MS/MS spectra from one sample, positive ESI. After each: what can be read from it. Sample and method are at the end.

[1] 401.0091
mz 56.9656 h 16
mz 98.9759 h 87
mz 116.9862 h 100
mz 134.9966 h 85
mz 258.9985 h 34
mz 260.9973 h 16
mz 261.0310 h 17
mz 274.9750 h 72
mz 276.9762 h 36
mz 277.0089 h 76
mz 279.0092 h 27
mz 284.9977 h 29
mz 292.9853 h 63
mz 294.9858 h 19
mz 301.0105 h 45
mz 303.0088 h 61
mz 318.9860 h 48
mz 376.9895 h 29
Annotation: Probably not a sample metabolite as such: calcium adduct ion, CaC13H15NO9S+. Collision energy 27.5.

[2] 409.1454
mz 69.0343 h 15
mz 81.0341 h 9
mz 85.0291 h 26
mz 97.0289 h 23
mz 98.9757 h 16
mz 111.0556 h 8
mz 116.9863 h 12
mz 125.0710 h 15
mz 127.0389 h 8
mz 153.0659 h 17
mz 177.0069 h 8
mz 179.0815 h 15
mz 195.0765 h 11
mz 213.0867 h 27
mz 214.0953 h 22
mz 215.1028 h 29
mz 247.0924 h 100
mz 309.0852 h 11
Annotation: Precursor loses C6H10O5 to 247.0924. Small ions: 153.0659 C7H9N2O2+, 127.0389 C6H7O3+, 125.0710 C6H9N2O+, 111.0556 C5H7N2O+, 97.0289 C5H5O2+. Formula candidates: C15H25N2O11+, score 0.41. Collision energy 27.5.

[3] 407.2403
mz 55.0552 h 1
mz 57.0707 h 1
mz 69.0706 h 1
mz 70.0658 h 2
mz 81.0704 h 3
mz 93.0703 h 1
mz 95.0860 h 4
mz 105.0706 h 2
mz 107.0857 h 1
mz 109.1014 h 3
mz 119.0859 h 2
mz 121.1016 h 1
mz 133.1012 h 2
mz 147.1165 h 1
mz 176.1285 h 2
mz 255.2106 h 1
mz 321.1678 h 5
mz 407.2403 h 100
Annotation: Small ions: 147.1165 C11H15+, 133.1012 C10H13+, 121.1016 C9H13+, 119.0859 C9H11+, 109.1014 C8H13+, 107.0857 C8H11+, 95.0860 C7H11+, 93.0703 C7H9+. Collision energy 27.5.

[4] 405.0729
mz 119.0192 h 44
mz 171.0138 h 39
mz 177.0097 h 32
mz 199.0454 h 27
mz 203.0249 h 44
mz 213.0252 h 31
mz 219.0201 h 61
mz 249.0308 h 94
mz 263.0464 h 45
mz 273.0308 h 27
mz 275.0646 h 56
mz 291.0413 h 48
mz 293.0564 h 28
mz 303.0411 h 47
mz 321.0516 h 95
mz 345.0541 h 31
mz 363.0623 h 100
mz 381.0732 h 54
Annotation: Precursor loses C2H2O to 363.0623, C5H8O4 to 273.0308. Formula candidates: C16H18N2NaO7S+, score 0.30. Collision energy 27.5.

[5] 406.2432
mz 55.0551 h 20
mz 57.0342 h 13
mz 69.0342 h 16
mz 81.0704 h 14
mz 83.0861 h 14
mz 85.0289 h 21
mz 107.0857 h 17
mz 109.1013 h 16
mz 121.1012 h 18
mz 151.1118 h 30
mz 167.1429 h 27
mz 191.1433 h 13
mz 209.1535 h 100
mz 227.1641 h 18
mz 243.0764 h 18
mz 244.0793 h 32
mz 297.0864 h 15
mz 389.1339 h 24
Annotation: C19H36NO8+; most likely C19H32O8 as [M+NH4]+. No structure assigned. Collision energy 27.5.
Peak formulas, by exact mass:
  227.1641 C13H23O3+ (loss of C6H13NO5)
  209.1535 C13H21O2+ (loss of C6H15NO6)
  191.1433 C13H19O+
  167.1429 C11H19O+
  151.1118 C10H15O+
  121.1012 C9H13+
  109.1013 C8H13+
  107.0857 C8H11+
  85.0289 C4H5O2+
  83.0861 C6H11+
  81.0704 C6H9+
  69.0342 C4H5O+
  57.0342 C3H5O+
  55.0551 C4H7+

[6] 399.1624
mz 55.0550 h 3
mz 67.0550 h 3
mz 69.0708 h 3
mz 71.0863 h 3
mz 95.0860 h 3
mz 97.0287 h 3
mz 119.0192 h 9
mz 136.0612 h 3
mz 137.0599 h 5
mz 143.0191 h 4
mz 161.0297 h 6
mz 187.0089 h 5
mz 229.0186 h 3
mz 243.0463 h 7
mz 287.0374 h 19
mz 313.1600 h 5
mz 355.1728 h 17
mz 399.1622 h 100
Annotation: Precursor loses CO2 to 355.1728. Small ions: 137.0599 C8H9O2+, 97.0287 C5H5O2+, 95.0860 C7H11+. Collision energy 27.5.

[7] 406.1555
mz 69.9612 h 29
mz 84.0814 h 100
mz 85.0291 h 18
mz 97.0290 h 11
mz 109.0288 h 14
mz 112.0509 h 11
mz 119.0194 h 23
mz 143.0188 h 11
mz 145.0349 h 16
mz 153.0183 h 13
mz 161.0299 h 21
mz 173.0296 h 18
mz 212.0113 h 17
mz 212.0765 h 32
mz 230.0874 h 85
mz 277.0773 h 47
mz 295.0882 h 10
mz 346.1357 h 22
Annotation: Precursor loses C2H4O2 to 346.1357. Small ions: 112.0509 C4H6N3O+, 109.0288 C6H5O2+. Collision energy 27.5.

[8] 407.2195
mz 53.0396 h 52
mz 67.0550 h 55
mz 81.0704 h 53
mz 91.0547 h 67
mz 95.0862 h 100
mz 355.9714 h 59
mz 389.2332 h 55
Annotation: Tentative composition C24H32NaO4+. Collision energy 27.5.
Peak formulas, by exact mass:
  95.0862 C7H11+
  91.0547 C7H7+
  81.0704 C6H9+
  67.0550 C5H7+

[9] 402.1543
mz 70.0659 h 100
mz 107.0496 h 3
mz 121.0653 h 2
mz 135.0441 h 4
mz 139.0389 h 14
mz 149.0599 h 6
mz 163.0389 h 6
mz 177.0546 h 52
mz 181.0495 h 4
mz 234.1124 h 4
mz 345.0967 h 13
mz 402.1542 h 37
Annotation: Tentative composition C21H24NO7+. Collision energy 27.5.
Structure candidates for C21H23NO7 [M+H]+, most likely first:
  11% Oc1cc(C2Oc3c(c(O)cc(O)c3C3CCN3C3CC3)CC2O)cc(O)c1O (in silico)
  89% other
Peak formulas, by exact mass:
  402.1542 precursor
  345.0967 C18H17O7+ (loss of C3H7N)
  181.0495 C9H9O4+
  177.0546 C10H9O3+
  163.0389 C9H7O3+
  149.0599 C9H9O2+
  139.0389 C7H7O3+
  135.0441 C8H7O2+
  70.0659 C4H8N+

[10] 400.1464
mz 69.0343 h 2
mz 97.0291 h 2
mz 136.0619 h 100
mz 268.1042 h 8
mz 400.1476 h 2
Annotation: [M+H]+ of C15H21N5O8; a weak lead is Nc1ncnc2c1ncn2C1OC(COC2OC(CO)C(O)C2O)C(O)C1O or something close to it. Class: Purine nucleosides. Collision energy 27.5.
Structure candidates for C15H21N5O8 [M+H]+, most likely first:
  34% Nc1ncnc2c1ncn2C1OC(COC2OC(CO)C(O)C2O)C(O)C1O
  18% Nc1ncnc2c1ncn2C1OC(CO)C(OC2OC(CO)C(O)C2O)C1O
  11% Nc1ncnc2c1ncn2C1OC(CO)C(O)C1OC1OC(CO)C(O)C1O
  4% Nc1ncnc2c1ncn2C1OC(COC2OCC(O)C(O)C2O)C(O)C1O
  4% OCC1OC(Nc2ncnc3c2ncn3C2OC(CO)C(O)C2O)C(O)C1O
  29% other
Peak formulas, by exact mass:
  400.1476 precursor
  268.1042 C10H14N5O4+ (loss of C5H8O4)
  136.0619 C5H6N5+

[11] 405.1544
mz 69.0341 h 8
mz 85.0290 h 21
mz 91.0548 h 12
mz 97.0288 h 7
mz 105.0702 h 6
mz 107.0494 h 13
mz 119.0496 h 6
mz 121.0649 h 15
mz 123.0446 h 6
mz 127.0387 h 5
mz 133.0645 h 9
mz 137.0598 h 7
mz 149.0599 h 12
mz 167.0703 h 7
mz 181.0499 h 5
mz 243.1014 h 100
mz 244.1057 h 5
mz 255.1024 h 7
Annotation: Likely Desoxyrhaponticin, COc1ccc(C=Cc2cc(O)cc(OC3OC(CO)C(O)C(O)C3O)c2)cc1 or a close isomer (C21H24O8, [M+H]+). Class: Stilbenes. Collision energy 27.5.
Peak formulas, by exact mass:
  255.1024 C16H15O3+ (loss of C5H10O5)
  243.1014 C15H15O3+ (loss of C6H10O5)
  181.0499 C9H9O4+
  167.0703 C9H11O3+
  149.0599 C9H9O2+
  137.0598 C8H9O2+
  133.0645 C9H9O+
  127.0387 C6H7O3+
  123.0446 C7H7O2+
  121.0649 C8H9O+
  119.0496 C8H7O+
  107.0494 C7H7O+
  105.0702 C8H9+
  97.0288 C5H5O2+
  91.0548 C7H7+
  85.0290 C4H5O2+
  69.0341 C4H5O+

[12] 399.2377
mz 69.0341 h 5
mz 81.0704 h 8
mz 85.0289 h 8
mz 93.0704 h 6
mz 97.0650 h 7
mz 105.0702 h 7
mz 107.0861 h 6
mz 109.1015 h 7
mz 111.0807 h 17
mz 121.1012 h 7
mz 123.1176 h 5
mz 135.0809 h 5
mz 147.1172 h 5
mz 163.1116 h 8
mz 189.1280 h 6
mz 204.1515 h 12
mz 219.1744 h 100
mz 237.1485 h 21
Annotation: Tentative composition C21H35O7+. Collision energy 27.5.
Peak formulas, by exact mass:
  237.1485 C14H21O3+ (loss of C7H14O4)
  219.1744 C15H23O+ (loss of C6H12O6)
  204.1515 C14H20O+•
  189.1280 C13H17O+
  163.1116 C11H15O+
  147.1172 C11H15+
  135.0809 C9H11O+
  123.1176 C9H15+
  121.1012 C9H13+
  111.0807 C7H11O+
  109.1015 C8H13+
  107.0861 C8H11+
  105.0702 C8H9+
  97.0650 C6H9O+
  93.0704 C7H9+
  85.0289 C4H5O2+
  81.0704 C6H9+
  69.0341 C4H5O+

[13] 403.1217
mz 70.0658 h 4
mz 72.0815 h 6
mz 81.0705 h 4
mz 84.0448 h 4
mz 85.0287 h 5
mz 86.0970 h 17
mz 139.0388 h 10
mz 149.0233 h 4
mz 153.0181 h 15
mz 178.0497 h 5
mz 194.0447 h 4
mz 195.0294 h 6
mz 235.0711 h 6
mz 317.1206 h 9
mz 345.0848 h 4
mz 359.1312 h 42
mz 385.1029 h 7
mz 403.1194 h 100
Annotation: Precursor loses CO2 to 359.1312, C3H2O3 to 317.1206. Small ions: 139.0388 C7H7O3+, 85.0287 C4H5O2+, 84.0448 C4H6NO+. Collision energy 27.5.

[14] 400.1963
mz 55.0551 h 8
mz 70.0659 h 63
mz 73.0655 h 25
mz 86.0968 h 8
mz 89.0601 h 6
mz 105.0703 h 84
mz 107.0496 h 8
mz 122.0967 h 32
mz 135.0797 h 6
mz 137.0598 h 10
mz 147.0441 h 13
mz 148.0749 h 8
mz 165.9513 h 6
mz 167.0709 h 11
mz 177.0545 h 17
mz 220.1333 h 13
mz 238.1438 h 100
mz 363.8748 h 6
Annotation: Tentative composition C19H30NO8+. Collision energy 27.5.
Peak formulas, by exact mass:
  238.1438 C13H20NO3+ (loss of C6H10O5)
  220.1333 C13H18NO2+ (loss of C6H12O6)
  177.0545 C10H9O3+
  167.0709 C9H11O3+
  148.0749 C9H10NO+
  147.0441 C9H7O2+
  137.0598 C8H9O2+
  135.0797 C9H11O+
  122.0967 C8H12N+
  107.0496 C7H7O+
  105.0703 C8H9+
  89.0601 C4H9O2+
  86.0968 C5H12N+
  73.0655 C4H9O+
  70.0659 C4H8N+
  55.0551 C4H7+

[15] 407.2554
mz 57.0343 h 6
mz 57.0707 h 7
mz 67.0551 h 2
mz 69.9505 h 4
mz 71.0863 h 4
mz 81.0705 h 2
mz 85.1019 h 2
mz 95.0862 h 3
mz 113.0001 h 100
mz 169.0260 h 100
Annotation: C20H40O6P+; most likely C20H39O6P as [M+H]+. No structure assigned. Class: Glycerophospholipids. Collision energy 27.5.
Structure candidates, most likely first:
  16% CCCCCCCCCCCCCCCC(=O)OCC1COP(=O)(OC)O1 as [M+H]+ (in silico)
  9% CCCCCCCCCCCCCCCC(=O)OCC(O)COP(=O)(O)OC as [M+H-H2O]+
  75% other
Peak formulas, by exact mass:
  169.0260 C4H10O5P+
  113.0001 CH6O4P+
  71.0863 C5H11+
  57.0707 C4H9+
  57.0343 C3H5O+

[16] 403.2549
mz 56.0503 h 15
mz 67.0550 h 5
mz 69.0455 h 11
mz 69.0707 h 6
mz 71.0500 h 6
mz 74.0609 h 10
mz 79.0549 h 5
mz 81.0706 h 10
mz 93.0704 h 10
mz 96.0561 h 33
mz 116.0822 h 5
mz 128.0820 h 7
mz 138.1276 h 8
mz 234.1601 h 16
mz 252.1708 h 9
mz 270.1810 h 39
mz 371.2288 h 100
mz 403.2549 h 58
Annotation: Precursor loses CH4O to 371.2288. Small ions: 138.1276 C9H16N+, 128.0820 C5H10N3O+, 116.0822 C4H10N3O+, 96.0561 C4H6N3+, 93.0704 C7H9+. Formula candidates: C18H35N4O6+, score 0.27. Collision energy 27.5.

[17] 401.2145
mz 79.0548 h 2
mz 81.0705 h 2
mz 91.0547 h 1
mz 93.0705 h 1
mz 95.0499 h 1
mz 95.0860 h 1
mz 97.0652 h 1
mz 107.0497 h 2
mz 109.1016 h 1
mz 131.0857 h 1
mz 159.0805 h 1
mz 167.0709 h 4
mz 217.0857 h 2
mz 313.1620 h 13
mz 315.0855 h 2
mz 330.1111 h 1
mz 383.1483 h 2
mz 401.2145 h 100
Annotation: Small ions: 131.0857 C10H11+, 109.1016 C8H13+, 107.0497 C7H7O+, 97.0652 C6H9O+, 95.0860 C7H11+, 91.0547 C7H7+. Collision energy 27.5.

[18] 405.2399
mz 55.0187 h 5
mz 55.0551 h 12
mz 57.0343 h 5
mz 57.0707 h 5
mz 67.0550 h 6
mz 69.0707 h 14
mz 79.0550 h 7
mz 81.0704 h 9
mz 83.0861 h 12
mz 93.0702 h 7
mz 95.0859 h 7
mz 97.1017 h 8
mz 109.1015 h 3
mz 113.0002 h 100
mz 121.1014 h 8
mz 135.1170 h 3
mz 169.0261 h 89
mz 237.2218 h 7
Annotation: Small ions: 121.1014 C9H13+, 97.1017 C7H13+, 95.0859 C7H11+, 93.0702 C7H9+, 81.0704 C6H9+. Formula candidates: C20H38O6P+, score 0.43. Collision energy 27.5.

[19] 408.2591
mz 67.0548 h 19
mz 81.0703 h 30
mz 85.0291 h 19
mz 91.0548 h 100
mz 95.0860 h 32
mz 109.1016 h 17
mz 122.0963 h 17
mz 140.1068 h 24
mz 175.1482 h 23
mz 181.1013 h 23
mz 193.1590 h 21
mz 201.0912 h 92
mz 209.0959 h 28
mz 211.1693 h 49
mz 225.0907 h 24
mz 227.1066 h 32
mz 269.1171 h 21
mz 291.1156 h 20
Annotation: Tentative composition C19H38NO8+. Collision energy 27.5.
Peak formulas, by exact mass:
  211.1693 C13H23O2+ (loss of C6H15NO6)
  209.0959 C15H13O+ (loss of C4H25NO7)
  201.0912 C13H13O2+
  193.1590 C13H21O+
  181.1013 C14H13+
  175.1482 C13H19+
  109.1016 C8H13+
  95.0860 C7H11+
  91.0548 C7H7+
  85.0291 C4H5O2+
  81.0703 C6H9+
  67.0548 C5H7+

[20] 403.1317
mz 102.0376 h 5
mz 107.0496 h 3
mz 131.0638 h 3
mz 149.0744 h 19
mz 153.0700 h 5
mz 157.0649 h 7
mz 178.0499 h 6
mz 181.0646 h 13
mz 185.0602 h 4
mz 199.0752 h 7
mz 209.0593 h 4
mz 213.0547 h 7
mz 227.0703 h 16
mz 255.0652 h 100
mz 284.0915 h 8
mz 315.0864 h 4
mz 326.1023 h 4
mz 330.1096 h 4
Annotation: Formula candidates: C20H23N2O5S+, score 0.58. Top candidate: [M+H]+ of C20H22N2O5S. Under C20H23N2O5S+: assigned ions: 326.1023 C18H16NO5+, 284.0915 C16H14NO4+, 255.0652 C15H11O4+, 178.0499 C9H8NO3+, 157.0649 C11H9O+, 149.0744 C5H13N2OS+, 102.0376 C4H8NS+. Collision energy 27.5.

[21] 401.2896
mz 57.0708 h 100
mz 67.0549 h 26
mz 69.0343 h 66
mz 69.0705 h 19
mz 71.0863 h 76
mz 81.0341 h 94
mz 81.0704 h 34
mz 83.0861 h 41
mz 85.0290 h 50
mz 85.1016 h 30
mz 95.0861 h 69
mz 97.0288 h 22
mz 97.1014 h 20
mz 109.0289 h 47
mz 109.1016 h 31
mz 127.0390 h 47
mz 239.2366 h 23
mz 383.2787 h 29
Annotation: Precursor loses H2O to 383.2787, C6H10O5 to 239.2366. Small ions: 127.0390 C6H7O3+, 109.1016 C8H13+, 109.0289 C6H5O2+, 97.1014 C7H13+, 97.0288 C5H5O2+, 95.0861 C7H11+, 85.1016 C6H13+, 81.0704 C6H9+. Collision energy 27.5.

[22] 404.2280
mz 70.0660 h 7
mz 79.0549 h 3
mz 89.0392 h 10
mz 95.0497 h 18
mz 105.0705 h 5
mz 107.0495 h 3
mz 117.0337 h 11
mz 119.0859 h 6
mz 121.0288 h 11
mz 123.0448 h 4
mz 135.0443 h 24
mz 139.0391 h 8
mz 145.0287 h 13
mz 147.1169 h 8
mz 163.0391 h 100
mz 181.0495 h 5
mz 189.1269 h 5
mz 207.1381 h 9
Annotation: Tentative composition C19H34NO8+. Collision energy 27.5.
Peak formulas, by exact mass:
  207.1381 C13H19O2+ (loss of C6H15NO6)
  189.1269 C13H17O+
  181.0495 C9H9O4+
  163.0391 C9H7O3+
  147.1169 C11H15+
  145.0287 C9H5O2+
  139.0391 C7H7O3+
  135.0443 C8H7O2+
  123.0448 C7H7O2+
  121.0288 C7H5O2+
  119.0859 C9H11+
  117.0337 C8H5O+
  105.0705 C8H9+
  95.0497 C6H7O+
  89.0392 C7H5+

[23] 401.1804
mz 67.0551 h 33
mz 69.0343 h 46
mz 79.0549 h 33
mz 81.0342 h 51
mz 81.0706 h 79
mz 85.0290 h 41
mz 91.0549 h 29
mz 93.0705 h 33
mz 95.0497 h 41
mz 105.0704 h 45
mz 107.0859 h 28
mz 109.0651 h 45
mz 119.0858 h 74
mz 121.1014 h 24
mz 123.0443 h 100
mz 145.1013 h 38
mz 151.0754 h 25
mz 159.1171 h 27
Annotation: C19H29O9+; most likely C19H28O9 as [M+H]+. No structure assigned. Collision energy 27.5.
Peak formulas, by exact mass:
  159.1171 C12H15+
  151.0754 C9H11O2+
  145.1013 C11H13+
  123.0443 C7H7O2+
  121.1014 C9H13+
  119.0858 C9H11+
  109.0651 C7H9O+
  107.0859 C8H11+
  105.0704 C8H9+
  95.0497 C6H7O+
  93.0705 C7H9+
  91.0549 C7H7+
  85.0290 C4H5O2+
  81.0706 C6H9+
  81.0342 C5H5O+
  79.0549 C6H7+
  69.0343 C4H5O+
  67.0551 C5H7+

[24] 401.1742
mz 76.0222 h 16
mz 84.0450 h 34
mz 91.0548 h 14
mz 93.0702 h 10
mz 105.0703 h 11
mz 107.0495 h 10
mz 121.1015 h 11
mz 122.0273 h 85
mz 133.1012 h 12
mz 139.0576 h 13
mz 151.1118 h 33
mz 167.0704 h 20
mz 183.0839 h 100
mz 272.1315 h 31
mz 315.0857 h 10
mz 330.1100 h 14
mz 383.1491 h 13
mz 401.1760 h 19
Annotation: Precursor loses C5H7NO3 to 272.1315. Small ions: 167.0704 C9H11O3+, 151.1118 C10H15O+, 133.1012 C10H13+, 121.1015 C9H13+, 107.0495 C7H7O+, 105.0703 C8H9+, 93.0702 C7H9+. Collision energy 27.5.

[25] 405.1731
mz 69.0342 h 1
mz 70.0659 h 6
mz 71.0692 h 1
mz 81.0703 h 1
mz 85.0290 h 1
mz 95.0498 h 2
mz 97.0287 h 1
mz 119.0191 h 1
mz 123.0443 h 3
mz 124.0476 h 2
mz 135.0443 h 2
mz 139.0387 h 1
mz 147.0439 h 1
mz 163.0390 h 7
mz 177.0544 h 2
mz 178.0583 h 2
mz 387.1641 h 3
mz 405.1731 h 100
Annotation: Small ions: 139.0387 C7H7O3+, 123.0443 C7H7O2+, 97.0287 C5H5O2+, 81.0703 C6H9+. Collision energy 27.5.

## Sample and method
Organism listed for the study: Indigofera bungeana
MS platform: Q Exactive
Data set: Reference metabolome of Indigofera bungeana, several tissues, redundant spectra removed
